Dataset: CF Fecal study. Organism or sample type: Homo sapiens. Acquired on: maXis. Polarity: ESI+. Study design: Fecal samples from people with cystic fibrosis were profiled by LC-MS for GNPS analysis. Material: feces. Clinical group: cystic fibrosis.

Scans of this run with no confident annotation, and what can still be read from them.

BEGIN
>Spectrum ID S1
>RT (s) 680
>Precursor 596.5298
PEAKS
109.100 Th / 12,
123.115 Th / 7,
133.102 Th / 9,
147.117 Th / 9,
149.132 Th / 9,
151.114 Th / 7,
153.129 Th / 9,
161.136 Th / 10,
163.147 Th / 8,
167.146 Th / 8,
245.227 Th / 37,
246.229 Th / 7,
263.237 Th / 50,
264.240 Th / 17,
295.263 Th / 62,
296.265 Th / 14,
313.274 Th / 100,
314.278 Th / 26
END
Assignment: Small ions: 147.117 C11H15+, 133.102 C10H13+. No confident formula. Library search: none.

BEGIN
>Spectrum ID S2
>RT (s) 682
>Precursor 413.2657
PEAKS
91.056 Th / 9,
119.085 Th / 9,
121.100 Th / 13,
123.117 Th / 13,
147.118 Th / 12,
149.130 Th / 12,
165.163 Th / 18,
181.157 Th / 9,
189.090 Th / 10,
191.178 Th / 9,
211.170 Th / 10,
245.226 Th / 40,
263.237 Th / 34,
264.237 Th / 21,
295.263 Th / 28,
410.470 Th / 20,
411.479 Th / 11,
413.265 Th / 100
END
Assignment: Ion formula probably C24H38NaO4+. A better scan would help confirm this.
Candidates for C24H38O4 [M+Na]+, with the chance of each: Diisooctyl phthalate, CC(C)CCCCCOC(=O)c1ccccc1C(=O)OCCCCCC(C)C, p=0.23 | Dioctyl Phthalate, CCCCCCCCOC(=O)c1ccccc1C(=O)OCCCCCCCC, p=0.03 | not listed, p=0.74
Assigned peaks: m/z 119.085 C9H11+ | m/z 123.117 C9H15+ | m/z 147.118 C11H15+ | m/z 165.163 C12H21+ | m/z 181.157 C10H22NaO+ | m/z 189.090 C12H13O2+ | m/z 211.170 C13H23O2+ | m/z 245.226 C18H29+ | m/z 263.237 C18H31O+ | m/z 295.263 C19H35O2+ | m/z 413.265 C24H38NaO4+ precursor

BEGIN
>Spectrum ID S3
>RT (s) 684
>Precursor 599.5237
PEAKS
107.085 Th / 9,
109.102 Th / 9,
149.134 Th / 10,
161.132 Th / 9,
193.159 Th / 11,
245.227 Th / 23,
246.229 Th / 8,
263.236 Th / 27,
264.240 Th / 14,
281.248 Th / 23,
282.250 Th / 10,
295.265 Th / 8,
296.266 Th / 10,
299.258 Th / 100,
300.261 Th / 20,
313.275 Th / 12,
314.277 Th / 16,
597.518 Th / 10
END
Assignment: Small ions: 161.132 C12H17+, 109.102 C8H13+, 107.085 C8H11+. No confident formula. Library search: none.

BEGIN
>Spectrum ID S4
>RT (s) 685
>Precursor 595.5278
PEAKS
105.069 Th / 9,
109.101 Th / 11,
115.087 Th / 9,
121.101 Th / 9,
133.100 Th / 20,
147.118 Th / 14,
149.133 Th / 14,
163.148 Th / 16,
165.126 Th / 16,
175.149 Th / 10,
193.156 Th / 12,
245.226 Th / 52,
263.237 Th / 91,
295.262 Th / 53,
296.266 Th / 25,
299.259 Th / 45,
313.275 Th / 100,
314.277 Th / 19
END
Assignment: Likely formula C37H70O5 ([M+H]+, ion C37H71O5+). Likely class: Fatty Acyls.
Assigned peaks: m/z 109.101 C8H13+ | m/z 121.101 C9H13+ | m/z 147.118 C11H15+ | m/z 149.133 C11H17+ | m/z 163.148 C12H19+ | m/z 175.149 C13H19+ | m/z 245.226 C18H29+ | m/z 263.237 C18H31O+ | m/z 295.262 C19H35O2+ | m/z 299.259 C18H35O3+ | m/z 313.275 C19H37O3+

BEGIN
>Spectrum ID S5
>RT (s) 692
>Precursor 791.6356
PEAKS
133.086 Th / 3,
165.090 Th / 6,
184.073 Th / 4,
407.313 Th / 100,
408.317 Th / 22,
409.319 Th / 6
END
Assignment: Ion formula probably C46H88NaO8+.
Assigned peaks: m/z 165.090 C8H14NaO2+ | m/z 407.313 C23H44NaO4+

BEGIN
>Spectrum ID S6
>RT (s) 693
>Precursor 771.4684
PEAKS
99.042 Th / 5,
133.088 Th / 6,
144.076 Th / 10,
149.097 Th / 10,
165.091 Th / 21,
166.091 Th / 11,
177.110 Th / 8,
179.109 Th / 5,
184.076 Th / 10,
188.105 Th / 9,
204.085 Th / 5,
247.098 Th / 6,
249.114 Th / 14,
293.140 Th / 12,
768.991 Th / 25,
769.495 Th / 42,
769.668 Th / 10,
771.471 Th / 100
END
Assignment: Small ions: 149.097 C10H13O+, 144.076 C5H10N3O2+. No confident formula. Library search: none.

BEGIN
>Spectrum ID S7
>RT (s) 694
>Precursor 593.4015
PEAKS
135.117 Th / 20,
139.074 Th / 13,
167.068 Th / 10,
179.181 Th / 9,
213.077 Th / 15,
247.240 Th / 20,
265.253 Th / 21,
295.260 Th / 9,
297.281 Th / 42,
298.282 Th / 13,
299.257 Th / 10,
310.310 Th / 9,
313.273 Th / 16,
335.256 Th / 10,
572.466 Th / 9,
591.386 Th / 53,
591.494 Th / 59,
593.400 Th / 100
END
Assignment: Small ions: 135.117 C10H15+. No confident formula. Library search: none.

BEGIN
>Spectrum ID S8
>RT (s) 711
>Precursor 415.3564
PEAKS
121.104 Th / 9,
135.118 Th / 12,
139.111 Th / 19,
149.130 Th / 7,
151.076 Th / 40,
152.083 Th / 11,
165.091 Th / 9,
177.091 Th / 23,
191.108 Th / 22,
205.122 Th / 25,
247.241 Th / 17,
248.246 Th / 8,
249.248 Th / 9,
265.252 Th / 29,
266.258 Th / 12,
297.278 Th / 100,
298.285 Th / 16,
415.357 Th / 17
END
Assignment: Ion formula probably C28H47O2+. A better scan would help confirm this.
Candidates for C28H46O2 [M+H]+, with the chance of each: CC(C)=CCCC(C)CCCC(C)CCCC1(C)CCc2cc(O)c(C)c(C)c2O1, p=0.16 | CC(C)=CCCC(C)CCCC(C)CCCC1(C)CCc2c(C)c(O)cc(C)c2O1, p=0.15 | not listed, p=0.69
Assigned peaks: m/z 139.111 C9H15O+ | m/z 151.076 C9H11O2+ | m/z 152.083 C9H12O2+• | m/z 165.091 C10H13O2+ | m/z 177.091 C11H13O2+ | m/z 205.122 C13H17O2+ | m/z 247.241 C18H31+ | m/z 265.252 C18H33O+ | m/z 297.278 C19H37O2+ | m/z 415.357 C28H47O2+ precursor

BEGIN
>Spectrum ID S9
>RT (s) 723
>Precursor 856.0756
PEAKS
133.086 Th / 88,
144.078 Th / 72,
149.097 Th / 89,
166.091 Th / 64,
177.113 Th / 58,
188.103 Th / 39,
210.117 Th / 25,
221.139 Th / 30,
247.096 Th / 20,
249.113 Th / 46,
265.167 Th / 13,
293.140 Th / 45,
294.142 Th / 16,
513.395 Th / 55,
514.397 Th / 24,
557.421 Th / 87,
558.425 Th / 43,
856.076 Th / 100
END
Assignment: Small ions: 149.097 C10H13O+. No confident formula. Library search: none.

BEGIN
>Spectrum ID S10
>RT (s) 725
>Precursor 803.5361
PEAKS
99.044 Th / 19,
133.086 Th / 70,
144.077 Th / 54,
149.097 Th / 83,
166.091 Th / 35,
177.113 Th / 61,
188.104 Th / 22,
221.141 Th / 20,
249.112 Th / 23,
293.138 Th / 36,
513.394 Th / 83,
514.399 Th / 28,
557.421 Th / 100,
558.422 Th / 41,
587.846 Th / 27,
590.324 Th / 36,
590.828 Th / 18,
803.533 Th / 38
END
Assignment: Small ions: 149.097 C10H13O+, 133.086 C6H13O3+. Possible markers: 133.086 (polyethylene glycol unit). No confident formula. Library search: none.

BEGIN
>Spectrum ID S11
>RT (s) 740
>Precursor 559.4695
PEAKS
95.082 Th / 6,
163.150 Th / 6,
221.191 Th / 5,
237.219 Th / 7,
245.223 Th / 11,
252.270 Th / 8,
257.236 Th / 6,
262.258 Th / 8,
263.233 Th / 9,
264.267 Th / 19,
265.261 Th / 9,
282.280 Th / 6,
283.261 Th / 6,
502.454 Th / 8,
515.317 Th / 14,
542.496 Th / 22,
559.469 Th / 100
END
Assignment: Ion formula probably C34H64NaO4+. This ion alone may not settle the call.

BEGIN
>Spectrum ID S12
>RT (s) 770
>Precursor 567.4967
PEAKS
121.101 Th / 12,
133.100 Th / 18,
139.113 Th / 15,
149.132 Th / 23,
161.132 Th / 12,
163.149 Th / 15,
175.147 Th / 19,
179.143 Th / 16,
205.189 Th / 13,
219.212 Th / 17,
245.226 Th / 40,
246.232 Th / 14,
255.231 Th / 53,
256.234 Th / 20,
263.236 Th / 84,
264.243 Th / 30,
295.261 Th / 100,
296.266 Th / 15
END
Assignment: Likely formula C35H66O5 ([M+H]+, ion C35H67O5+).
Assigned peaks: m/z 121.101 C9H13+ | m/z 133.100 C10H13+ | m/z 139.113 C9H15O+ | m/z 149.132 C11H17+ | m/z 161.132 C12H17+ | m/z 163.149 C12H19+ | m/z 179.143 C12H19O+ | m/z 219.212 C16H27+ | m/z 245.226 C18H29+ | m/z 255.231 C16H31O2+ | m/z 263.236 C18H31O+

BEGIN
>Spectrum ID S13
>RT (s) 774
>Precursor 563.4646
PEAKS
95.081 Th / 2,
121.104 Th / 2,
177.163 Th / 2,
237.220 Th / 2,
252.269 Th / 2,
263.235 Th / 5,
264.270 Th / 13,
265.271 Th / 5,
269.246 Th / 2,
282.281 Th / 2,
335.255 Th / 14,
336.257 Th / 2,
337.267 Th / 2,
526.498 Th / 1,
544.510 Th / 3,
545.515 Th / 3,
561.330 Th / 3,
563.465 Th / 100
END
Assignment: Ion formula probably C30H63N2O7+.
Candidates for C30H59NO7 [M+NH4]+, with the chance of each: CCCCCCCCCCCCCC=CC(O)C(CO)NC(=O)CCOCCOCCOCCOCCC, p=0.12 | not listed, p=0.88
Assigned peaks: m/z 177.163 C13H21+ | m/z 252.269 C17H34N+ | m/z 263.235 C13H31N2O3+ | m/z 264.270 C18H34N+ | m/z 282.281 C18H36NO+ | m/z 335.255 C16H35N2O5+ | m/z 563.465 C30H63N2O7+ precursor

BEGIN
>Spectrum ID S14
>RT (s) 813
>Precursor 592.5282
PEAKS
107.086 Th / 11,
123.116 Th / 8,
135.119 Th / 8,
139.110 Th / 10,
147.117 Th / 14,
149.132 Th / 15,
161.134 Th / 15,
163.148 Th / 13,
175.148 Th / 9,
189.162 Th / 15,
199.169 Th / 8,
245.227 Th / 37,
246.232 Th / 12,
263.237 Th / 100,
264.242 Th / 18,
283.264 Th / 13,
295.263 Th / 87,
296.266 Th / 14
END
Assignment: [M+NH4]+ of C37H66O4; a weak lead is CCCCCC=CCC=CCCCCCCCC(=O)OC(CC=CCCCCCCCC(=O)OC)CCCCCC or something close to it. Likely class: Fatty Acyls.
Candidates for C37H66O4 [M+NH4]+, with the chance of each: CCCCCC=CCC=CCCCCCCCC(=O)OC(CC=CCCCCCCCC(=O)OC)CCCCCC, p=0.25 | 8-[(9Z,12Z)-octadeca-9,12-dienoyl]oxynonadec-9-enoic acid, CCCCCC=CCC=CCCCCCCCC(=O)OC(C=CCCCCCCCCC)CCCCCCC(=O)O, p=0.05 | CCCCCC=CCC=CCCCCCCCC(=O)OC(CCCCCCC=CCCCCCCCC)C(=O)OC, p=0.04 | not listed, p=0.66
Assigned peaks: m/z 107.086 C8H11+ | m/z 147.117 C11H15+ | m/z 149.132 C11H17+ | m/z 161.134 C12H17+ | m/z 163.148 C12H19+ | m/z 175.148 C13H19+ | m/z 199.169 C12H23O2+ | m/z 245.227 C18H29+ | m/z 263.237 C18H31O+ | m/z 283.264 C18H35O2+ | m/z 295.263 C19H35O2+
